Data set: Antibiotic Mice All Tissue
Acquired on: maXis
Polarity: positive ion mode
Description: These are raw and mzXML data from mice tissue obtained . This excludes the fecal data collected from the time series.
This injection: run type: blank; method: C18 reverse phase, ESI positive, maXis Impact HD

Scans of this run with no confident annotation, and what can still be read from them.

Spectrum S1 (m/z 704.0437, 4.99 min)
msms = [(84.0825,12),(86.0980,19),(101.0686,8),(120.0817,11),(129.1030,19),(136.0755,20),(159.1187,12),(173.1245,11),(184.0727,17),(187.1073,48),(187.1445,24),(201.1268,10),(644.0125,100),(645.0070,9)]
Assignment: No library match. No confident formula. Small ions: 129.1030 C6H13N2O+, 120.0817 C8H10N+.

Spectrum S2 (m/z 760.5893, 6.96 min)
msms = [(136.0724,5),(173.1297,8),(184.0428,8),(184.0733,100,"C5H15NO4P+"),(185.0760,15),(249.1669,5),(252.1470,5),(539.0099,6),(644.0195,5),(752.3589,8),(757.5662,10),(758.5685,11)]
Assignment: Ion C42H83NO8P+, likely [M+H]+ of C42H82NO8P; structure open. Likely class: Glycerophospholipids. Estimated probability 0.92.

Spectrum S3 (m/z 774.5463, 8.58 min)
msms = [(86.0988,12),(91.0535,6,"C7H7+"),(109.0944,6),(128.0661,7),(133.1079,7),(173.0836,7),(184.0729,100,"C5H15NO4P+"),(185.0744,17),(201.1538,5),(234.2365,5),(337.2705,6,"C21H37O3+"),(385.2691,14,"C18H42O6P+")]
Assignment: Ion formula probably C45H77NO7P+. Estimated probability 0.61.

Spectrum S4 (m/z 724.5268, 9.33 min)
msms = [(95.0838,12),(97.0666,13),(105.0742,9),(119.0884,13),(135.1172,9,"C10H15+"),(161.1327,13,"C12H17+"),(186.1409,10),(203.1746,16),(266.2780,9),(279.2673,14),(287.2331,9,"C18H32NaO+"),(361.2715,100),(362.2759,17),(364.2595,17)]
Assignment: Ion formula probably C39H76NNaO7P+. This scan alone may not settle the call. Estimated probability 0.72.

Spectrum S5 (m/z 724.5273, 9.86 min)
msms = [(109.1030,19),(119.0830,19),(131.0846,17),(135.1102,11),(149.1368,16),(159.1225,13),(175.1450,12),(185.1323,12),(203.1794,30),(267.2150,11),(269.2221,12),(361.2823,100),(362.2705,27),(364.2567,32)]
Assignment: Ion formula C41H75NO7P+; adduct and structure open.

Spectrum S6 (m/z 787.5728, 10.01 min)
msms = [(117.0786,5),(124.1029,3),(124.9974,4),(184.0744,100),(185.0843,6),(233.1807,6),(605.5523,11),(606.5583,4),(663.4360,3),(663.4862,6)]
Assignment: Likely the lipid SM 41:8;O2 (C46H79N2O6P, [M+H]+). Estimated probability 0.73.
